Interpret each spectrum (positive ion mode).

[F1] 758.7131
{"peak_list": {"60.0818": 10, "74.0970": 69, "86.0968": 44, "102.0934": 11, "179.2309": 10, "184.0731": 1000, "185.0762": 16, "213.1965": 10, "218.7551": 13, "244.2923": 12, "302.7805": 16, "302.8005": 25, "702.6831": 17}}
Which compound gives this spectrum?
Tentative formulas, best first: C46H97NO4P+, score 0.32. The spectrum may be mixed. Eluted at 13.2 min. Energy setting: 30.

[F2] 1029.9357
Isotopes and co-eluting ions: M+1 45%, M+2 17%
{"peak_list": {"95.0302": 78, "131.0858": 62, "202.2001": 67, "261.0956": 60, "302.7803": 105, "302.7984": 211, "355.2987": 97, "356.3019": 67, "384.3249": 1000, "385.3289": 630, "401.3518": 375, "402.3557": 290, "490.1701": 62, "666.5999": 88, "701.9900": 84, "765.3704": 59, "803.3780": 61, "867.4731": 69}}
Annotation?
Unknown. Eluted at 13.2 min. Energy setting: 30.

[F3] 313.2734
{"peak_list": {"57.0341": [247, "C3H5O+"], "57.0705": [797, "C4H9+"], "69.0704": [196, "C5H9+"], "71.0861": [588, "C5H11+"], "83.0859": [343, "C6H11+"], "85.1017": [378, "C6H13+"], "95.0857": [515, "C7H11+"], "97.1016": [245, "C7H13+"], "142.1587": 712, "172.1693": 497, "229.1806": [229, "C13H25O3+"], "302.7977": 850, "307.3294": 212, "313.2735": [1000, "C19H37O3+ (precursor)"]}}
Which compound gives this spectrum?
C19H37O3+; most likely C19H36O3 as [M+H]+. No structure assigned. Eluted at 13.2 min. Energy setting: 30.

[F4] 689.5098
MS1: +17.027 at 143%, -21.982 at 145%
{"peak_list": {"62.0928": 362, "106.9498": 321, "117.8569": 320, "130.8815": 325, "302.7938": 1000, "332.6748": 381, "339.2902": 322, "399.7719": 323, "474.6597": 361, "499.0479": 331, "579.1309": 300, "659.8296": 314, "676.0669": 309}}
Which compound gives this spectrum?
Likely inorganic or metal-containing ion. Eluted at 13.2 min. Energy setting: 30.

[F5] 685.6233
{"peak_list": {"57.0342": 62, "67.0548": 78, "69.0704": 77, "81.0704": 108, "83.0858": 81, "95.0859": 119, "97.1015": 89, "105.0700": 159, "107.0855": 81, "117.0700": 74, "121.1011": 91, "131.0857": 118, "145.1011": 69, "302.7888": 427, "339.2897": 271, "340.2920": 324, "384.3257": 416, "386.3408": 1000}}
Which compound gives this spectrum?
No confident match or formula. The spectrum may be mixed. Eluted at 13.2 min. Energy setting: 30.

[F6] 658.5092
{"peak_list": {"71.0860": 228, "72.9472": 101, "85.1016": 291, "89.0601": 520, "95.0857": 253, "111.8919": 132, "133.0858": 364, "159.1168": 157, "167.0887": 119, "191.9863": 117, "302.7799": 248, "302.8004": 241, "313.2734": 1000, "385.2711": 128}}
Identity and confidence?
Unassigned. The spectrum may be mixed. Eluted at 13.2 min. Energy setting: 30.

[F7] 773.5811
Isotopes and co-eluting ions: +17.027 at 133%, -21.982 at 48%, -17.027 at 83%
{"peak_list": {"124.8572": 83, "124.8624": 95, "184.0730": [1000, "C5H15NO4P+"], "185.0766": 135, "238.2951": 98, "291.3316": 96, "294.3617": 97, "302.7828": 327, "302.8043": 216, "410.7730": 97, "430.3572": 90, "434.3139": 90, "462.0061": 104, "538.4007": 111, "572.3419": 119, "702.1909": 144}}
Best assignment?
Ion formula probably C42H82N2O8P+. Another ion of the same compound would help confirm this. Eluted at 13.2 min. Energy setting: 30.

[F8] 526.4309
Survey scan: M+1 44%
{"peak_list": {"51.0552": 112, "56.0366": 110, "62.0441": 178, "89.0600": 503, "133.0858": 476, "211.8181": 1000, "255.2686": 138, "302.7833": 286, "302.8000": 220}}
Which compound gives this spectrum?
Unknown. Eluted at 13.2 min. Energy setting: 30.

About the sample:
MS platform: Thermo Q Exactive HF-X Orbitrap
Run type: pooled QC
Method: data-dependent MS2, positive mode
Run details: material: Hep3B Cells; chromatography: Reversed phase; Thermo Accucore C30 (150 x 2.1mm,2.6um)
Study: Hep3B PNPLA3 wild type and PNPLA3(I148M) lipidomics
